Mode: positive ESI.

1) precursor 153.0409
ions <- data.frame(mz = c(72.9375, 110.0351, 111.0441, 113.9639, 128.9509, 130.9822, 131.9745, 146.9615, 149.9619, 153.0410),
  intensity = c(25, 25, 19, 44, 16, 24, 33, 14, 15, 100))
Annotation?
Tentative composition C5H5N4O2+. Much of the strong signal is not assigned to this ion. tR 59 s.

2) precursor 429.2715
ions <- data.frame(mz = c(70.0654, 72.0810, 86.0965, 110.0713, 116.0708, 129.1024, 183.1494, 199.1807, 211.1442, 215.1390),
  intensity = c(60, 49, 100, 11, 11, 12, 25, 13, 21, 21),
  ann = c("C4H8N+", "C4H10N+", "C5H12N+", "C5H8N3+", "C5H10NO2+", "C6H13N2O+", "C10H19N2O+", "C11H23N2O+", "C11H19N2O2+", "C10H19N2O3+"))
What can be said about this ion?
Ion C20H37N4O6+, likely [M+H]+ of C20H36N4O6; structure open. (p = 0.80). tR 110 s.

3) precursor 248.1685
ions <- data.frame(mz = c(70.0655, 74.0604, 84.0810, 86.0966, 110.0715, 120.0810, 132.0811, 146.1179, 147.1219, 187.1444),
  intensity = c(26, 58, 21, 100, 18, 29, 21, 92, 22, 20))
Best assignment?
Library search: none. Candidate ion formulas, none certain: C12H26NO2S+ 0.49. Low-mass fragments fit 86.0966 C5H12N+, 84.0810 C5H10N+, 74.0604 C3H8NO+, 70.0655 C4H8N+. Possible markers: 86.0966 (leucine or isoleucine immonium), 84.0810 (lysine or pipecolate immonium), 70.0655 (proline immonium). tR 115 s.

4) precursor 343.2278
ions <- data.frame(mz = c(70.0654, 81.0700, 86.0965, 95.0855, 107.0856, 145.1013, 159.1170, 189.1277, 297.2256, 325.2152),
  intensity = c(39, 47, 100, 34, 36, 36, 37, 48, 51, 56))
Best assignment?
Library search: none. Formula: undetermined. Low-mass fragments fit 159.1170 C12H15+, 145.1013 C11H13+, 107.0856 C8H11+, 95.0855 C7H11+, 86.0965 C5H12N+, 81.0700 C6H9+, 70.0654 C4H8N+. Possible markers: 86.0965 (leucine or isoleucine immonium), 70.0654 (proline immonium). tR 173 s.

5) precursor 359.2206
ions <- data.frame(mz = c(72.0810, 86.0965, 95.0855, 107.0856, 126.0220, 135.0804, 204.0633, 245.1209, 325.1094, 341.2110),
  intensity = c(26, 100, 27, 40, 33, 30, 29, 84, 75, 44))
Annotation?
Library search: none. Formula: undetermined. Losses from the precursor: H2O to 341.2110. Low-mass fragments fit 107.0856 C8H11+, 95.0855 C7H11+, 86.0965 C5H12N+, 72.0810 C4H10N+. Possible markers: 86.0965 (leucine or isoleucine immonium). tR 178 s.

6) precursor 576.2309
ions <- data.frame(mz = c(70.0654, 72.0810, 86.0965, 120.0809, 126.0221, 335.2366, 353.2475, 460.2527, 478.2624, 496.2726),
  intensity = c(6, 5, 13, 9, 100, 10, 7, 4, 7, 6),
  ann = c("C4H8N+", "C4H10N+", "C5H12N+", "C8H10N+", "C2H8NO3S+", "C24H31O+", "C24H33O2+", NA, "C26H40NO5S+", "C26H42NO6S+"))
Which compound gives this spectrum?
Tentative composition C26H42NO9S2+. Likely class: Steroids and steroid derivatives. A better scan would help confirm this. (p = 0.86). tR 179 s.

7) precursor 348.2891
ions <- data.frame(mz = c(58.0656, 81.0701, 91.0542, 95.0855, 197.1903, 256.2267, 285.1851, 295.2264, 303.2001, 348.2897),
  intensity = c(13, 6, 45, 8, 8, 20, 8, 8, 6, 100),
  ann = c("C3H8N+", "C6H9+", "C7H7+", "C7H11+", "C13H25O+", "C15H30NO2+", NA, NA, NA, "precursor"))
What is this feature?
Tentative composition C22H38NO2+. (p = 0.84). tR 250 s.

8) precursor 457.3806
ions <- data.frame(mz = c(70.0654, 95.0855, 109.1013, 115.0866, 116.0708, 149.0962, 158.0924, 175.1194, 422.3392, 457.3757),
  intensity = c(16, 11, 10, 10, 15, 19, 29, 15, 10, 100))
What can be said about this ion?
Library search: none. Formula: undetermined. Low-mass fragments fit 116.0708 C5H10NO2+, 115.0866 C5H11N2O+, 109.1013 C8H13+, 95.0855 C7H11+, 70.0654 C4H8N+. Possible markers: 70.0654 (proline immonium). tR 280 s.

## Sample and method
Organism: Mus musculus
Mass spectrometer: Q-Exactive
Preparation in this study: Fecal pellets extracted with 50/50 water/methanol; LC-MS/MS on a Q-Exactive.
Setting: On counter
Extract: 50/50 water/methanol
Material: feces
Dose: 8 weeks
Genotype: LDLR knockout
Time: collection 2
Treatment: room air control
Cage: 4
Latitude and longitude as deposited: 32.84 N, 117.26 W
Medium: high-fat diet
Project: Mouse Fecal Metabolites
